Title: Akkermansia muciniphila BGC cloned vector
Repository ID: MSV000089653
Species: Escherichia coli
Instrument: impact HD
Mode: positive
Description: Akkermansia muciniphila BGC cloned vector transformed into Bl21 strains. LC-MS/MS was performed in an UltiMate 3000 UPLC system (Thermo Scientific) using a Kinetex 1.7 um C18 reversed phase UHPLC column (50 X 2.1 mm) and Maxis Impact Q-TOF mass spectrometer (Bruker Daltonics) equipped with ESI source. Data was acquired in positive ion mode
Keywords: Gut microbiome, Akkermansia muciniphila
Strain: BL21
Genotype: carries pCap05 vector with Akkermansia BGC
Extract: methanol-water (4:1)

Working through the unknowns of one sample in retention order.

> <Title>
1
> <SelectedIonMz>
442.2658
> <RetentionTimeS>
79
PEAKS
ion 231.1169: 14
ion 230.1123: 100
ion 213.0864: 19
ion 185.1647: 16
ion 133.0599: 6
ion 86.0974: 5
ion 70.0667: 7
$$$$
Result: Likely formula C20H35N5O6 ([M+H]+, ion C20H36N5O6+).

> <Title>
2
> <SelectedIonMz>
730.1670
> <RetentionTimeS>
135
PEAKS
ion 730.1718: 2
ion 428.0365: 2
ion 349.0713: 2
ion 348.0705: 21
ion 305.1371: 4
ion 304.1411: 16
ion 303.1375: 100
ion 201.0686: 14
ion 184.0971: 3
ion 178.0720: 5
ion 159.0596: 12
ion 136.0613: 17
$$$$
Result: Likely 3'-dephospho-acetyl-coenzyme A, CC(=O)SCCNC(=O)CCNC(=O)C(O)C(C)(C)COP(=O)(O)OP(=O)(O)OCC1OC(n2cnc3c(N)ncnc32)C(O)C1O (C23H37N7O14P2S, [M+H]+). Likely class: Fatty Acyls. Confidence 0.72.
Peak assignments: m/z 730.1718 C23H38N7O14P2S+ (precursor); m/z 159.0596 C6H11N2OS+
Candidates for C23H37N7O14P2S [M+H]+, with the chance of each: 3'-dephospho-acetyl-coenzyme A, CC(=O)SCCNC(=O)CCNC(=O)C(O)C(C)(C)COP(=O)(O)OP(=O)(O)OCC1OC(n2cnc3c(N)ncnc32)C(O)C1O (0.72); other (0.28)

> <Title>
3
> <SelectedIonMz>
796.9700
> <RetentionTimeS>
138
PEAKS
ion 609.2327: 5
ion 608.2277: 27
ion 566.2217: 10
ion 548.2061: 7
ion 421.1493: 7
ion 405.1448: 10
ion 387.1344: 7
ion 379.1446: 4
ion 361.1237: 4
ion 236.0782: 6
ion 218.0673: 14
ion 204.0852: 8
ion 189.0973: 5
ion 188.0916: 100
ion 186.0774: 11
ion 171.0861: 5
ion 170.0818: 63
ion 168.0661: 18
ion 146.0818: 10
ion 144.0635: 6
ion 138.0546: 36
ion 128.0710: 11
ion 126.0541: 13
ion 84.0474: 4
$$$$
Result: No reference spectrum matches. No confident formula. Fragments with one fitting formula: 170.0818 C8H12NO3+, 168.0661 C8H10NO3+, 146.0818 C6H12NO3+, 128.0710 C6H10NO2+.

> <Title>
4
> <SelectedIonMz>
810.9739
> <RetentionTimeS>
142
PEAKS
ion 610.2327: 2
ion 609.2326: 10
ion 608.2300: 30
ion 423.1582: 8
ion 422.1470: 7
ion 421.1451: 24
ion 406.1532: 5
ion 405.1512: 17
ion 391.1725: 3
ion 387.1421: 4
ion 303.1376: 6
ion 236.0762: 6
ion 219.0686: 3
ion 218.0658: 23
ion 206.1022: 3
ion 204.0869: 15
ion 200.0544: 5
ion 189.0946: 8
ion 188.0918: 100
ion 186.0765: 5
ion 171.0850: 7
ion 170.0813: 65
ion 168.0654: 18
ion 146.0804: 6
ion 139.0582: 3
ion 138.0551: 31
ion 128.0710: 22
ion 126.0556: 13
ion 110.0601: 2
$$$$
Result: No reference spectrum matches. No confident formula. Fragments with one fitting formula: 170.0813 C8H12NO3+, 138.0551 C7H8NO2+, 128.0710 C6H10NO2+, 126.0556 C6H8NO2+.

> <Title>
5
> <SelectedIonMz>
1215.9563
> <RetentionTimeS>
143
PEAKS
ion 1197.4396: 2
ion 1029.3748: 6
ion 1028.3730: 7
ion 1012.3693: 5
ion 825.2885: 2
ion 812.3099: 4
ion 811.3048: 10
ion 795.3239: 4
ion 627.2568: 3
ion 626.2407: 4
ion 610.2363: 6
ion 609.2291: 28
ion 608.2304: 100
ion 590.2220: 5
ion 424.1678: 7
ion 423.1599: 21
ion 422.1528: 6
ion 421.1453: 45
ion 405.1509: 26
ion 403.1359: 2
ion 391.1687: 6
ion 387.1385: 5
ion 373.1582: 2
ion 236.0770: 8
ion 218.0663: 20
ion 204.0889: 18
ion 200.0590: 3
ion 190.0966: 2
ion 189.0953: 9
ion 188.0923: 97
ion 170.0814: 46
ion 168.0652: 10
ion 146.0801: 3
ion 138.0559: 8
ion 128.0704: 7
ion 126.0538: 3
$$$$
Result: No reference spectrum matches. No confident formula. Fragments with one fitting formula: 170.0814 C8H12NO3+, 138.0559 C7H8NO2+.

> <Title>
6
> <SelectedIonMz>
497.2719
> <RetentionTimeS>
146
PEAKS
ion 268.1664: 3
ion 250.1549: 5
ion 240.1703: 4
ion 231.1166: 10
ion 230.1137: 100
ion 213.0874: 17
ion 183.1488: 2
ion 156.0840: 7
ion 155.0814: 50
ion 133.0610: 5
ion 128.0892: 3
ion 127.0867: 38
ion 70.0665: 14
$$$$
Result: [M+H]+ of C22H36N6O7; a weak lead is CCC(C)C(NC(=O)C1CCCN1C(=O)CN)C(=O)N1CCCC1C(=O)NC(CC(N)=O)C(=O)O or something close to it. Likely class: Polypeptides. Confidence 0.52.
Peak assignments: m/z 250.1549 C13H20N3O2+; m/z 230.1137 C9H16N3O4+; m/z 213.0874 C9H13N2O4+; m/z 155.0814 C7H11N2O2+; m/z 133.0610 C4H9N2O3+; m/z 127.0867 C6H11N2O+
Candidates for C22H36N6O7 [M+H]+, with the chance of each: CCC(C)C(NC(=O)C1CCCN1C(=O)CN)C(=O)N1CCCC1C(=O)NC(CC(N)=O)C(=O)O (0.30); CC(C)CC(NC(=O)C1CCCN1C(=O)CN)C(=O)N1CCCC1C(=O)NC(CC(N)=O)C(=O)O (in silico) (0.10); other (0.60)

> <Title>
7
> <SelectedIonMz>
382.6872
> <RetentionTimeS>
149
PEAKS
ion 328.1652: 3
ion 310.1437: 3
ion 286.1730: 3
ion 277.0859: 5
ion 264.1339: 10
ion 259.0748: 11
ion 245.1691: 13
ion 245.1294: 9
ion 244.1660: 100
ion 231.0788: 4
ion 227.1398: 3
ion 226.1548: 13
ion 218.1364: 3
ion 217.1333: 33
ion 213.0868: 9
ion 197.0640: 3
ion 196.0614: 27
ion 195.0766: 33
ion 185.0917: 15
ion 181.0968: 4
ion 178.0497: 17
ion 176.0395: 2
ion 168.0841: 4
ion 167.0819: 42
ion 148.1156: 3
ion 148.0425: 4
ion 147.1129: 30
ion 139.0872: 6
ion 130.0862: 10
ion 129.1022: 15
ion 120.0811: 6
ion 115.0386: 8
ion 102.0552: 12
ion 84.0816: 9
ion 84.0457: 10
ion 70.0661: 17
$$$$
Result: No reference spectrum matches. No confident formula. Fragments with one fitting formula: 167.0819 C8H11N2O2+, 147.1129 C6H15N2O2+, 139.0872 C7H11N2O+, 130.0862 C6H12NO2+, 129.1022 C6H13N2O+, 120.0811 C8H10N+, 102.0552 C4H8NO2+, 84.0816 C5H10N+.

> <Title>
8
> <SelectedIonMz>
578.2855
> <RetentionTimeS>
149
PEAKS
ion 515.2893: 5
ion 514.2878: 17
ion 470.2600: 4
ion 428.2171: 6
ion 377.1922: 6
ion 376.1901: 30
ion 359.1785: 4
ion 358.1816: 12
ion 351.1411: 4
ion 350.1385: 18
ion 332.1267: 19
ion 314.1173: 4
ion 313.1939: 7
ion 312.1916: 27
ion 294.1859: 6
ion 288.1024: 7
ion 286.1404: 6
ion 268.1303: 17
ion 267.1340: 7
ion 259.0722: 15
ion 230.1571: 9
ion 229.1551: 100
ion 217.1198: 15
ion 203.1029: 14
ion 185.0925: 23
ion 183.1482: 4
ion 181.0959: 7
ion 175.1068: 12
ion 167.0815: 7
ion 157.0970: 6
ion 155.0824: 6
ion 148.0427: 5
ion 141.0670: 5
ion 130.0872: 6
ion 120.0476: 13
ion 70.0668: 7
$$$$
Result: Likely formula C24H43N5O9S ([M+H]+, ion C24H44N5O9S+). Confidence 0.85.
Peak assignments: m/z 514.2878 C23H40N5O8+; m/z 428.2171 C15H34N5O7S+; m/z 376.1901 C16H30N3O5S+; m/z 350.1385 C13H24N3O6S+; m/z 286.1404 C12H20N3O5+; m/z 268.1303 C12H18N3O4+; m/z 267.1340 C13H19N2O4+; m/z 229.1551 C11H21N2O3+; m/z 217.1198 C9H17N2O4+; m/z 203.1029 C8H15N2O4+; m/z 185.0925 C8H13N2O3+; m/z 167.0815 C8H11N2O2+; m/z 157.0970 C7H13N2O2+; m/z 155.0824 C7H11N2O2+; m/z 148.0427 C5H10NO2S+; m/z 141.0670 C6H9N2O2+; m/z 130.0872 C6H12NO2+; m/z 120.0476 C4H10NOS+

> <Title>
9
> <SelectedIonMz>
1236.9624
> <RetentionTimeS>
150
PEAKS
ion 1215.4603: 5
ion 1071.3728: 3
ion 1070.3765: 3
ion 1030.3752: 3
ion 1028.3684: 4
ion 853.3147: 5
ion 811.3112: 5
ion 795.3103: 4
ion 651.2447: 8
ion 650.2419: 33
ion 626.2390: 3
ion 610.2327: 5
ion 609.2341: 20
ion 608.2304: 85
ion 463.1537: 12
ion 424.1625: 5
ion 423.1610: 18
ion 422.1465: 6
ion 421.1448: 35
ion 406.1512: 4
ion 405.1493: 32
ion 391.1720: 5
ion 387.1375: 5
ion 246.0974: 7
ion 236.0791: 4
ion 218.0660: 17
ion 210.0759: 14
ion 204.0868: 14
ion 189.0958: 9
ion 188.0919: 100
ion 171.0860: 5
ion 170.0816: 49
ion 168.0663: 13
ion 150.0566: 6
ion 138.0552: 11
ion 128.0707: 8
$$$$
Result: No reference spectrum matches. No confident formula. Fragments with one fitting formula: 170.0816 C8H12NO3+, 168.0663 C8H10NO3+, 138.0552 C7H8NO2+, 128.0707 C6H10NO2+.

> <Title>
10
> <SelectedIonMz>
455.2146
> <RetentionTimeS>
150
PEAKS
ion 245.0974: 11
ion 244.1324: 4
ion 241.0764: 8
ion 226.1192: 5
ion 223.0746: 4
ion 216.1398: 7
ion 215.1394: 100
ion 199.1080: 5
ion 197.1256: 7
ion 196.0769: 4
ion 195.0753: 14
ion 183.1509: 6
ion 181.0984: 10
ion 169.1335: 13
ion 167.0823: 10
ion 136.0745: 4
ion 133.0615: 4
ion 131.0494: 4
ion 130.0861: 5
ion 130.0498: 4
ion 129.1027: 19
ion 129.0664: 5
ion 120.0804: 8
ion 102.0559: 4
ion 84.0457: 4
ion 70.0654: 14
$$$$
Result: Ion formula probably C20H31N4O8+. Confidence 0.86.
Peak assignments: m/z 245.0974 C18H13O+; m/z 241.0764 C17H9N2+; m/z 226.1192 C10H16N3O3+; m/z 215.1394 C10H19N2O3+; m/z 199.1080 C9H15N2O3+; m/z 197.1256 C5H17N4O4+; m/z 181.0984 C9H13N2O2+; m/z 169.1335 C9H17N2O+; m/z 167.0823 C8H11N2O2+; m/z 133.0615 C4H9N2O3+; m/z 131.0494 C9H7O+; m/z 130.0861 C6H12NO2+; m/z 130.0498 C5H8NO3+; m/z 129.1027 C6H13N2O+; m/z 129.0664 C5H9N2O2+; m/z 120.0804 C8H10N+; m/z 70.0654 C4H8N+
Candidates for C20H32N4O9 [M+H-H2O]+, with the chance of each: CC(C)C(NC(=O)C1CCCN1C(=O)C(CCC(=O)O)NC(=O)C(N)CCC(=O)O)C(=O)O (in silico) (0.19); other (0.81)

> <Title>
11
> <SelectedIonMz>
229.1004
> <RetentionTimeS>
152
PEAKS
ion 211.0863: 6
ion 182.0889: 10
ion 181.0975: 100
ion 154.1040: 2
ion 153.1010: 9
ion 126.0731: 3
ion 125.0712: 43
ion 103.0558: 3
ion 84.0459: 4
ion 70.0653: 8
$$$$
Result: [M+H]+ of C10H16N2O2S; a weak lead is cyclo(methionylpropyl), CSCCC1NC(=O)C2CCCN2C1=O or something close to it. Confidence 0.59.
Peak assignments: m/z 181.0975 C9H13N2O2+; m/z 125.0712 C6H9N2O+; m/z 70.0653 C4H8N+
Candidates for C10H16N2O2S [M+H]+, with the chance of each: cyclo(methionylpropyl), CSCCC1NC(=O)C2CCCN2C1=O (0.59); other (0.41)

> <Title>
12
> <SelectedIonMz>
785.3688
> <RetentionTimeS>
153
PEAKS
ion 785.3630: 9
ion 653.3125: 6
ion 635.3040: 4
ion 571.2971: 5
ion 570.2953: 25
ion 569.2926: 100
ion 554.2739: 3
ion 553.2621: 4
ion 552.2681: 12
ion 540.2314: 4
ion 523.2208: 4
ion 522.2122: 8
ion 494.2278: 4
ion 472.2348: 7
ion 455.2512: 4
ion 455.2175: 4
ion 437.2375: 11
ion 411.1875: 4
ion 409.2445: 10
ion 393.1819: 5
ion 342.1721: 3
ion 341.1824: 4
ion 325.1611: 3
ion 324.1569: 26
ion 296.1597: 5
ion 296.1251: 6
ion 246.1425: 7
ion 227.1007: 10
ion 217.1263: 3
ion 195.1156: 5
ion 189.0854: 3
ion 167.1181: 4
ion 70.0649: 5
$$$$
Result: Ion formula probably C33H53N8O14+. Confidence 0.59.
Peak assignments: m/z 785.3630 C33H53N8O14+ (precursor); m/z 653.3125 C24H45N8O13+; m/z 472.2348 C26H34NO7+; m/z 437.2375 C16H33N6O8+; m/z 70.0649 C4H8N+

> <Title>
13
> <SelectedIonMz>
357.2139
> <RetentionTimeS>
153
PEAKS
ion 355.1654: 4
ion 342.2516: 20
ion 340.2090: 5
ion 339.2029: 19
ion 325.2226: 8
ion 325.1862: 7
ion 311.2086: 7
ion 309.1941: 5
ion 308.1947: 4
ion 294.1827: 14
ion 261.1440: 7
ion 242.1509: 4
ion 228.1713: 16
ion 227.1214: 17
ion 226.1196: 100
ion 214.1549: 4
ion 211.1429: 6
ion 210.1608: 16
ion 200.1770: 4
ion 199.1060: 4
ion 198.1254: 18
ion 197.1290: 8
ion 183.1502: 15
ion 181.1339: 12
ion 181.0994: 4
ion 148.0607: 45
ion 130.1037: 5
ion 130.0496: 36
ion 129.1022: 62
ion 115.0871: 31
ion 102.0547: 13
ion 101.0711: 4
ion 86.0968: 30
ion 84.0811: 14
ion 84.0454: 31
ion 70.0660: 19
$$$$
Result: Likely formula C16H28N4O5 ([M+H]+, ion C16H29N4O5+). Confidence 0.90.
Peak assignments: m/z 339.2029 C16H27N4O4+; m/z 311.2086 C15H27N4O3+; m/z 294.1827 C15H24N3O3+; m/z 228.1713 C11H22N3O2+; m/z 226.1196 C10H16N3O3+; m/z 210.1608 C11H20N3O+; m/z 197.1290 C10H17N2O2+; m/z 183.1502 C10H19N2O+; m/z 181.1339 C10H17N2O+; m/z 148.0607 C5H10NO4+; m/z 130.0496 C5H8NO3+; m/z 129.1022 C6H13N2O+; m/z 115.0871 C5H11N2O+; m/z 102.0547 C4H8NO2+; m/z 86.0968 C5H12N+; m/z 84.0811 C5H10N+; m/z 84.0454 C4H6NO+; m/z 70.0660 C4H8N+
Candidates for C16H28N4O5 [M+H]+, with the chance of each: Pro-Gln-Ile, CCC(C)C(NC(=O)C(CCC(N)=O)NC(=O)C1CCCN1)C(=O)O (0.16); other (0.84)

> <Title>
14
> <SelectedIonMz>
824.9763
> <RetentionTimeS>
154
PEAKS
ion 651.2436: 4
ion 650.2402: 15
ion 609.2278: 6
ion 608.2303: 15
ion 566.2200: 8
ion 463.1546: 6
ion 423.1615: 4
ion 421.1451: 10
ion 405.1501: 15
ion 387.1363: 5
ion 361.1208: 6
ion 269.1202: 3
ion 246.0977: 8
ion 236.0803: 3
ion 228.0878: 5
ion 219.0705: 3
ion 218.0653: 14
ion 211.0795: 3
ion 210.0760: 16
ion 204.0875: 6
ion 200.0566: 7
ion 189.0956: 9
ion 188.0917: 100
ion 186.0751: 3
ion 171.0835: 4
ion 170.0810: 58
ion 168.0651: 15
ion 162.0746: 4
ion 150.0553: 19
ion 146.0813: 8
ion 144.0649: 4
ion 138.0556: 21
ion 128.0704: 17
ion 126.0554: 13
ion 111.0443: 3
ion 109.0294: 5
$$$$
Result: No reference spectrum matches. No confident formula. Fragments with one fitting formula: 146.0813 C6H12NO3+, 138.0556 C7H8NO2+, 126.0554 C6H8NO2+.

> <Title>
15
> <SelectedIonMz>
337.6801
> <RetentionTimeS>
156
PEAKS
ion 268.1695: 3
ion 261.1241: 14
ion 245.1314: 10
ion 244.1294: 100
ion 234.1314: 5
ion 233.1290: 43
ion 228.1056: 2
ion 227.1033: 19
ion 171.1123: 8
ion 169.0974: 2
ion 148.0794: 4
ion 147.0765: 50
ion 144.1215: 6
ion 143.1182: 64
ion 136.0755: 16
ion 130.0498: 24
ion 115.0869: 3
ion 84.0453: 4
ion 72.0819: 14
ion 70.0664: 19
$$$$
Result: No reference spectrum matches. No confident formula. Fragments with one fitting formula: 130.0498 C5H8NO3+.

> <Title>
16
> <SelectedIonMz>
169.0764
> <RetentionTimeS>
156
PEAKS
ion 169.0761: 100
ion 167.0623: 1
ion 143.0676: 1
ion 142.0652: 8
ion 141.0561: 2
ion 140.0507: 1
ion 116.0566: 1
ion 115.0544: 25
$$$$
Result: [M+H]+ of C11H8N2; best candidate, uncertain: Norharman, c1ccc2c(c1)[nH]c1cnccc12. Confidence 0.58.
Peak assignments: m/z 169.0761 C11H9N2+ (precursor); m/z 142.0652 C10H8N+; m/z 140.0507 C10H6N+; m/z 115.0544 C9H7+
Candidates for C11H8N2 [M+H]+, with the chance of each: Norharman, c1ccc2c(c1)[nH]c1cnccc12 (0.58); 5-Carboline, c1ccc2c(c1)[nH]c1ccncc12 (0.05); other (0.37)
